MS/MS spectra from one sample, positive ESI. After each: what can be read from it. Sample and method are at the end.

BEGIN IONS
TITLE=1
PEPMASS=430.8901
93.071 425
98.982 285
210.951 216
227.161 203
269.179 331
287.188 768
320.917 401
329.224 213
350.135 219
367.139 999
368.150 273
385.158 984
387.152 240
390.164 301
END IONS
Fragments with one fitting formula: 93.071 C7H9+. Formula: undetermined. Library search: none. Eluted at 343 s.

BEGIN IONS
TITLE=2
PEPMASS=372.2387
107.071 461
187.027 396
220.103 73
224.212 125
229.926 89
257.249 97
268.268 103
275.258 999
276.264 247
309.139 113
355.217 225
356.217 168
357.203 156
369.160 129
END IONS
[M+NH4]+ of C16H34O6S; a weak lead is 2-(2-dodecoxyethoxy)ethyl hydrogen sulfate, CCCCCCCCCCCCOCCOCCOS(=O)(=O)O or something close to it. Class: Organic sulfuric acids and derivatives. This scan alone may not settle the call. Confidence 0.50. Eluted at 354 s.
Structure candidates for C16H34O6S [M+NH4]+, most likely first: 2-(2-dodecoxyethoxy)ethyl hydrogen sulfate, CCCCCCCCCCCCOCCOCCOS(=O)(=O)O: 50%; other: 50%
Peak formulas, by exact mass: m/z 107.071 C4H11O3+; m/z 187.027 C4H11O6S+; m/z 275.258 C16H35O3+ (loss of H3NO3S); m/z 355.217 C16H35O6S+ (loss of NH3)

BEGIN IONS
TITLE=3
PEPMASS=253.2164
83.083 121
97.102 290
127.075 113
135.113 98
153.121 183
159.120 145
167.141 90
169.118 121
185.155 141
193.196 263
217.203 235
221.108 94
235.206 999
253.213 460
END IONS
A weak lead: FA 16:2, C16H28O2, [M+H]+. Confidence 0.52. Eluted at 350 s.
Peak formulas, by exact mass: m/z 127.075 C7H11O2+; m/z 193.196 C14H25+ (loss of C2H4O2); m/z 235.206 C16H27O+ (loss of H2O); m/z 253.213 C16H29O2+ precursor

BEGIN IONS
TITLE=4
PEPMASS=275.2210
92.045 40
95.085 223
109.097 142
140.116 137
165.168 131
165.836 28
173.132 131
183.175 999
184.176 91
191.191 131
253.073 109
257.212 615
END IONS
Probably MG 12:0, C15H30O4, as [M+H]+. Confidence 0.89. Eluted at 349 s.
Peak formulas, by exact mass: m/z 95.085 C7H11+; m/z 173.132 C13H17+; m/z 183.175 C12H23O+ (loss of C3H8O3); m/z 257.212 C15H29O3+ (loss of H2O)

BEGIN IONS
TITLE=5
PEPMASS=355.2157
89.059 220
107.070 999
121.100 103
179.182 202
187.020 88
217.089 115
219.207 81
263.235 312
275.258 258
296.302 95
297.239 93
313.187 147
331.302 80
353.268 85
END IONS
Likely 2-(2-dodecoxyethoxy)ethyl hydrogen sulfate, CCCCCCCCCCCCOCCOCCOS(=O)(=O)O or a close isomer (C16H34O6S, [M+H]+). Class: Organic sulfuric acids and derivatives. This scan alone may not settle the call. Confidence 0.71. Eluted at 351 s.
Structure candidates for C16H34O6S [M+H]+, most likely first: 2-(2-dodecoxyethoxy)ethyl hydrogen sulfate, CCCCCCCCCCCCOCCOCCOS(=O)(=O)O: 71%; other: 29%
Peak formulas, by exact mass: m/z 89.059 C4H9O2+; m/z 107.070 C4H11O3+; m/z 275.258 C16H35O3+ (loss of SO3)

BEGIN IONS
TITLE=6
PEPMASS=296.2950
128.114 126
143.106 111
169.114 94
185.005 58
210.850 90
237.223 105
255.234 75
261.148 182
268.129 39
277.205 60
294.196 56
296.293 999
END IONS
Best ion formula, uncertain: C19H38NO+. This scan alone may not settle the call. Eluted at 351 s.

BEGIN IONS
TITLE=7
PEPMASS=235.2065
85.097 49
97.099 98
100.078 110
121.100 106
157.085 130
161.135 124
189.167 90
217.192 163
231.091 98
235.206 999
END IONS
Best ion formula, uncertain: C16H27O+. This scan alone may not settle the call. Eluted at 349 s.

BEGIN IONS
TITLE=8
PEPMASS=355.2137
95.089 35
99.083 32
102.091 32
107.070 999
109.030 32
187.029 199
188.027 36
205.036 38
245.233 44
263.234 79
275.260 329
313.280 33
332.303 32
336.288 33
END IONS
C16H35O6S+; most likely C16H34O6S as [M+H]+. No structure assigned. This scan alone may not settle the call. Confidence 0.70. Eluted at 355 s.
Structure candidates for C16H34O6S [M+H]+, most likely first: 2-(2-dodecoxyethoxy)ethyl hydrogen sulfate, CCCCCCCCCCCCOCCOCCOS(=O)(=O)O: 29%; dodecyl 2-(2-hydroxyethoxy)ethyl sulfate, CCCCCCCCCCCCOS(=O)(=O)OCCOCCO: 9%; other: 62%
Peak formulas, by exact mass: m/z 107.070 C4H11O3+; m/z 275.260 C16H35O3+ (loss of SO3)

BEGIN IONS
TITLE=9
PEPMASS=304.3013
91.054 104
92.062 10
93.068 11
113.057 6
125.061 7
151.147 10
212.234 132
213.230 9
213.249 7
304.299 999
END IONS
The ion is C21H38N+. This scan alone may not settle the call. Eluted at 343 s.

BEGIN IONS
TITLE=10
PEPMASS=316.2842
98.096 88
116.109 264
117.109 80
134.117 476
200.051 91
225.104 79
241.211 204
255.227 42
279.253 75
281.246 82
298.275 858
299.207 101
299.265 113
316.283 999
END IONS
C18H38NO3+; most likely C18H37NO3 as [M+H]+. No structure assigned. This scan alone may not settle the call. Confidence 0.83. Eluted at 345 s.
Structure candidates for C18H37NO3 [M+H]+, most likely first: N,N-bis(3-hydroxypropyl)dodecanamide, CCCCCCCCCCCC(=O)N(CCCO)CCCO: 11%; N,N-bis(2-hydroxypropyl)dodecanamide, CCCCCCCCCCCC(=O)N(CC(C)O)CC(C)O: 10%; other: 79%
Peak formulas, by exact mass: m/z 98.096 C6H12N+; m/z 134.117 C6H16NO2+; m/z 281.246 C18H33O2+ (loss of H2O + NH3); m/z 298.275 C18H36NO2+ (loss of H2O); m/z 316.283 C18H38NO3+ precursor

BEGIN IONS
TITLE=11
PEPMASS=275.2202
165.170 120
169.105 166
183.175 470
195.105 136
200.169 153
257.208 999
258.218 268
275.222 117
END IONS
The ion is C15H31O4+. This scan alone may not settle the call. Eluted at 350 s.

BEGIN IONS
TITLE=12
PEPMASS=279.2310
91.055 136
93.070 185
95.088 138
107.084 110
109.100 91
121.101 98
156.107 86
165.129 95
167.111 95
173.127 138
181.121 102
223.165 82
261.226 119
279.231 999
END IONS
The ion is C18H31O2+. Eluted at 355 s.

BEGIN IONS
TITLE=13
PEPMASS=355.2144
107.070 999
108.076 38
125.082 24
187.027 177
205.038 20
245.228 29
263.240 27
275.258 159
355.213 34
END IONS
Likely 2-(2-dodecoxyethoxy)ethyl hydrogen sulfate, CCCCCCCCCCCCOCCOCCOS(=O)(=O)O or a close isomer (C16H34O6S, [M+H]+). Class: Organic sulfuric acids and derivatives. Confidence 0.75. Eluted at 353 s.
Structure candidates for C16H34O6S [M+H]+, most likely first: 2-(2-dodecoxyethoxy)ethyl hydrogen sulfate, CCCCCCCCCCCCOCCOCCOS(=O)(=O)O: 75%; other: 25%
Peak formulas, by exact mass: m/z 107.070 C4H11O3+; m/z 187.027 C4H11O6S+; m/z 275.258 C16H35O3+ (loss of SO3); m/z 355.213 C16H35O6S+ precursor

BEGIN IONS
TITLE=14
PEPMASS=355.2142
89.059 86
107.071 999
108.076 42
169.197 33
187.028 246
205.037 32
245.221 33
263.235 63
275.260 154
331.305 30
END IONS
C16H35O6S+; most likely C16H34O6S as [M+H]+. No structure assigned. This ion alone may not settle the call. Confidence 0.76. Eluted at 354 s.
Peak formulas, by exact mass: m/z 89.059 C4H9O2+; m/z 107.071 C4H11O3+; m/z 187.028 C4H11O6S+

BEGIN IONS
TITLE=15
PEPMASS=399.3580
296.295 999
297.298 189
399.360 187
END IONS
Likely pendecamaine, CCCCCCCCCCCCCCCC(=O)NCCC[N+](C)(C)CC(=O)[O-] or a close isomer (C23H46N2O3, [M+H]+). Class: Carboxylic acids and derivatives. Confidence 0.80. Eluted at 352 s.
Structure candidates for C23H46N2O3 [M+H]+, most likely first: pendecamaine, CCCCCCCCCCCCCCCC(=O)NCCC[N+](C)(C)CC(=O)[O-]: 80%; other: 20%
Peak formulas, by exact mass: m/z 296.295 C19H38NO+; m/z 399.360 C23H47N2O3+ precursor

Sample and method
Source: Homo sapiens
Instrument: maXis
Preparation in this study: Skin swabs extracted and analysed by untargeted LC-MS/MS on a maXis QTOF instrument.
Material: skin swab
Clinical group: healthy
Dataset: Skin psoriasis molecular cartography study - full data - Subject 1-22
